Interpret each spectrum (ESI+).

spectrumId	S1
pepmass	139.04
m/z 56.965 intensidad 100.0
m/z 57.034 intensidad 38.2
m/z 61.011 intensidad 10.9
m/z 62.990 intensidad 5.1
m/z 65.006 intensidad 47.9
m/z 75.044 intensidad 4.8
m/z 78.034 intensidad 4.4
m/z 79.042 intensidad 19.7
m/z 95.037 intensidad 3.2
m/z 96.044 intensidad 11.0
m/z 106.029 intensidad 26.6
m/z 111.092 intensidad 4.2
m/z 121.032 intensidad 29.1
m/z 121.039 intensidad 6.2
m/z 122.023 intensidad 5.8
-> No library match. No confident formula. By mass alone: 57.034 C3H5O+. RT = 8.7 min

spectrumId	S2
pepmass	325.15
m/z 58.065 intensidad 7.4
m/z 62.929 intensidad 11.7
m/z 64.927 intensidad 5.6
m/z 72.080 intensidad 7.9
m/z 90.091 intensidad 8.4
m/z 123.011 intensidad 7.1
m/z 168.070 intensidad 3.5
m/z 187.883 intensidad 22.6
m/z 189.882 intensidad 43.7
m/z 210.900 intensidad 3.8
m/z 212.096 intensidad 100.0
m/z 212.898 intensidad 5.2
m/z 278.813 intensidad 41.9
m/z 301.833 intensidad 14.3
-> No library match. No confident formula. By mass alone: 90.091 C4H12NO+, 72.080 C4H10N+, 58.065 C3H8N+. RT = 8.7 min

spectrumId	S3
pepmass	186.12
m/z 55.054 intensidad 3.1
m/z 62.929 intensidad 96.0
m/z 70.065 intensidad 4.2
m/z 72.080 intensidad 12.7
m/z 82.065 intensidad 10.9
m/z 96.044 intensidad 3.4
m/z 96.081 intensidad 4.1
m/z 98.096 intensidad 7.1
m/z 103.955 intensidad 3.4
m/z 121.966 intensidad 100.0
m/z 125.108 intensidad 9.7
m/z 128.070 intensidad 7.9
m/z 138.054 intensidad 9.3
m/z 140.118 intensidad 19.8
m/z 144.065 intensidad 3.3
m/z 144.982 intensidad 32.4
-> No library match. No confident formula. By mass alone: 125.108 C7H13N2+, 72.080 C4H10N+. RT = 8.7 min

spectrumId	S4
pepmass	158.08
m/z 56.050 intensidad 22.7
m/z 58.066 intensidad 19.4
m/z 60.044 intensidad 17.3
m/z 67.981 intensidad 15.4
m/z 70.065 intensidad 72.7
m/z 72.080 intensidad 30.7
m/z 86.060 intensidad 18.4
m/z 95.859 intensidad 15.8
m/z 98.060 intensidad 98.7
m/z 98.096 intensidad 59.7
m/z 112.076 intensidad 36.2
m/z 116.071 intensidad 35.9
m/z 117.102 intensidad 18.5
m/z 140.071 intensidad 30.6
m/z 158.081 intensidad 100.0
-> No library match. No confident formula. By mass alone: 116.071 C5H10NO2+, 112.076 C6H10NO+, 98.096 C6H12N+, 98.060 C5H8NO+, 86.060 C4H8NO+, 72.080 C4H10N+, 70.065 C4H8N+, 60.044 C2H6NO+, 58.066 C3H8N+, 56.050 C3H6N+. Often a marker: 70.065 (proline immonium); isomers are possible. RT = 8.7 min

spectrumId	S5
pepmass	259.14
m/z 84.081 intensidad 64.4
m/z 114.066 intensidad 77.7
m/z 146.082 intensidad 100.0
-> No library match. No confident formula. By mass alone: 114.066 C4H8N3O+, 84.081 C5H10N+. Often a marker: 84.081 (lysine or pipecolate immonium); isomers are possible. RT = 8.7 min

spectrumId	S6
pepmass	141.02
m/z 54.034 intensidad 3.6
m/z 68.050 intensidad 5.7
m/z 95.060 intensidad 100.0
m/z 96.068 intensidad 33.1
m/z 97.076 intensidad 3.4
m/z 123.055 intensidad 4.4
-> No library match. No confident formula. RT = 8.7 min

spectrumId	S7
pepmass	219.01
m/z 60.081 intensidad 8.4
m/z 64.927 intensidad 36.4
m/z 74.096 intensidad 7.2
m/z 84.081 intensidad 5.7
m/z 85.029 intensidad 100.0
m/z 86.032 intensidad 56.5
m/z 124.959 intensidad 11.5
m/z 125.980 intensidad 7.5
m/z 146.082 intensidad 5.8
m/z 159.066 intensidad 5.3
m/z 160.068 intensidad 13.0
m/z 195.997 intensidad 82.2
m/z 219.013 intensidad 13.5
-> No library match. No confident formula. RT = 8.7 min

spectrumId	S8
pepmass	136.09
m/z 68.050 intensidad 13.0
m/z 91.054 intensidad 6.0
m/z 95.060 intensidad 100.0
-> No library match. No confident formula. By mass alone: 91.054 C7H7+. RT = 8.7 min

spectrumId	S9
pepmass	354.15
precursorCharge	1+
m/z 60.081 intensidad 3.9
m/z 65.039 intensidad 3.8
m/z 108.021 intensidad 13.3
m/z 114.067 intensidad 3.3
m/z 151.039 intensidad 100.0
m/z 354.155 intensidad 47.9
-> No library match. No confident formula. RT = 8.8 min

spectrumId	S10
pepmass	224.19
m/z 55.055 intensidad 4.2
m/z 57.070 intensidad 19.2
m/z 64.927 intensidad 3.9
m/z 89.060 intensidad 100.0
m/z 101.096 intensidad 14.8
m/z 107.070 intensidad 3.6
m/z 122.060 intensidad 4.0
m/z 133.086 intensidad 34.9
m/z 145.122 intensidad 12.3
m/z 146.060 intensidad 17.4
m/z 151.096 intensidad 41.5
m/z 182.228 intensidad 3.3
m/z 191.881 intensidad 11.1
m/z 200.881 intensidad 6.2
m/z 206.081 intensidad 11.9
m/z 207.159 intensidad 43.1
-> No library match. No confident formula. RT = 8.8 min

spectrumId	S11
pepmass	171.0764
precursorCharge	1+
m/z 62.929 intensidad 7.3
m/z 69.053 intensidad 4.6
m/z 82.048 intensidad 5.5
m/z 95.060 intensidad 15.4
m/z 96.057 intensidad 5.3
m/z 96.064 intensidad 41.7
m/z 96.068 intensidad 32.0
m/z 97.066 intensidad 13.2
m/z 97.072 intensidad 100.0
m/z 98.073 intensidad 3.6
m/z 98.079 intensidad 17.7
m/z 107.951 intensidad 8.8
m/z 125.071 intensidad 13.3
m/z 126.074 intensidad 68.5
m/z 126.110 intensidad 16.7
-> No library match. No confident formula. By mass alone: 95.060 C5H7N2+. RT = 8.8 min

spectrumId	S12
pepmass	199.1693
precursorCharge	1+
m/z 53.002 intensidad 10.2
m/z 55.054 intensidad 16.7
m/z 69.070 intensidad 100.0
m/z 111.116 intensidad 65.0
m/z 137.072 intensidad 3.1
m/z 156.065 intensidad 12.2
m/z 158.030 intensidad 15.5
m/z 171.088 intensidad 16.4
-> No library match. No confident formula. By mass alone: 111.116 C8H15+, 69.070 C5H9+, 55.054 C4H7+. RT = 8.8 min

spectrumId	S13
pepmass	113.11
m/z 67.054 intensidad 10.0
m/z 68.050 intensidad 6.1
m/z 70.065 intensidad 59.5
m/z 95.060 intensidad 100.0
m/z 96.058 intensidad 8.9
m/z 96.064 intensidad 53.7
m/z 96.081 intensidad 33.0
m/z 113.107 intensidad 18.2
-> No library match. No confident formula. RT = 8.8 min

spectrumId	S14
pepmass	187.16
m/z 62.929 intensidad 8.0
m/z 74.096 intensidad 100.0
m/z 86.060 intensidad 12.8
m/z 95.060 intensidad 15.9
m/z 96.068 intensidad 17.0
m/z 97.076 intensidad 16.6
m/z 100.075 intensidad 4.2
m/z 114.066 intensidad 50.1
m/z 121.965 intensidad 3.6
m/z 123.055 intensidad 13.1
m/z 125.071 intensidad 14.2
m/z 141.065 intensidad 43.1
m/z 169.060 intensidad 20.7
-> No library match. No confident formula. RT = 8.8 min

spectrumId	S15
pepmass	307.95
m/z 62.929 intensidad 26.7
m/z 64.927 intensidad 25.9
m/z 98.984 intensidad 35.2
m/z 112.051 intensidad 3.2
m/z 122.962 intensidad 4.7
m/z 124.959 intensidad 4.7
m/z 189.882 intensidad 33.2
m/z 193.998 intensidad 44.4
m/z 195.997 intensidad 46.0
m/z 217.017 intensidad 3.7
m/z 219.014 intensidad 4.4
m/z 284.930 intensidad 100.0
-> Reads as inorganic or metal-containing ion. Estimated probability 0.80. RT = 8.8 min

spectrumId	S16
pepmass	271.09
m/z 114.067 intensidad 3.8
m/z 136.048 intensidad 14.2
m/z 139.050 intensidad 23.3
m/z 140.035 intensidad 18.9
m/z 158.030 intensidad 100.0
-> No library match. No confident formula. RT = 8.8 min

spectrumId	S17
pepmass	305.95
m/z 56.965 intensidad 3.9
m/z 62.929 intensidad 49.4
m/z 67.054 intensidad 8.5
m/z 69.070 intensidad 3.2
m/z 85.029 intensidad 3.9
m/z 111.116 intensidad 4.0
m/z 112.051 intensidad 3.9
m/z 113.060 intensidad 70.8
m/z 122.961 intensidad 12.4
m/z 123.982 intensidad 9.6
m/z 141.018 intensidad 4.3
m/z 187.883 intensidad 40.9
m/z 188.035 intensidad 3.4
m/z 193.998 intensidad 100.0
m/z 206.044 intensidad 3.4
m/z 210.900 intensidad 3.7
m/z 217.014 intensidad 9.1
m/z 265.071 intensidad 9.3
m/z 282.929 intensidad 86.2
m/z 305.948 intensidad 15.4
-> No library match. No confident formula. By mass alone: 67.054 C5H7+. RT = 8.8 min

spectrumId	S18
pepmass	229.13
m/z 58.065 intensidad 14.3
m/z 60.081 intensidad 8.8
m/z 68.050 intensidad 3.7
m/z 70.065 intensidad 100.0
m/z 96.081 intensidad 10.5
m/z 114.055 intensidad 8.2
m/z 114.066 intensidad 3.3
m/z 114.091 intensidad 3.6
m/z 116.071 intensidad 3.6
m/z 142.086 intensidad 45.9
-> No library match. No confident formula. By mass alone: 142.086 C7H12NO2+, 114.055 C5H8NO2+, 96.081 C6H10N+, 70.065 C4H8N+, 60.081 C3H10N+, 58.065 C3H8N+. Often a marker: 70.065 (proline immonium); isomers are possible. RT = 8.8 min

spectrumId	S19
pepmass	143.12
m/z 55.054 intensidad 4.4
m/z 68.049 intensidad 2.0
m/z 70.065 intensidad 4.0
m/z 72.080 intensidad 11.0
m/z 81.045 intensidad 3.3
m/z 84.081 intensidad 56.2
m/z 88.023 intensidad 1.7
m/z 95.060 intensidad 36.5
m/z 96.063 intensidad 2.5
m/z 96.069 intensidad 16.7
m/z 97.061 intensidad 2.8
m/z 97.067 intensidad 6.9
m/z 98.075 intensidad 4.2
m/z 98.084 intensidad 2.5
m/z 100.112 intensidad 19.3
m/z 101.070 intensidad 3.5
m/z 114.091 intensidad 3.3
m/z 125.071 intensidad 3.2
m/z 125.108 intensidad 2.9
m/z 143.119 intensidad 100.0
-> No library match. No confident formula. By mass alone: 125.108 C7H13N2+, 84.081 C5H10N+. Often a marker: 84.081 (lysine or pipecolate immonium); isomers are possible. RT = 8.8 min

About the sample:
Organism or sample type: Homo sapiens
Mass spectrometer: Q Exactive
Preparation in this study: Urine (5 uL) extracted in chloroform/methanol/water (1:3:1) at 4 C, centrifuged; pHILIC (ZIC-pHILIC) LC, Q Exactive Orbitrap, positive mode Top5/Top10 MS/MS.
Run details: material: urine; extract: chloroform/methanol/water (1:3:1); clinical group: resistant hypertension patients; smoking: NonSmoker; method: pHILIC, Q Exactive, positive mode MS/MS
Project: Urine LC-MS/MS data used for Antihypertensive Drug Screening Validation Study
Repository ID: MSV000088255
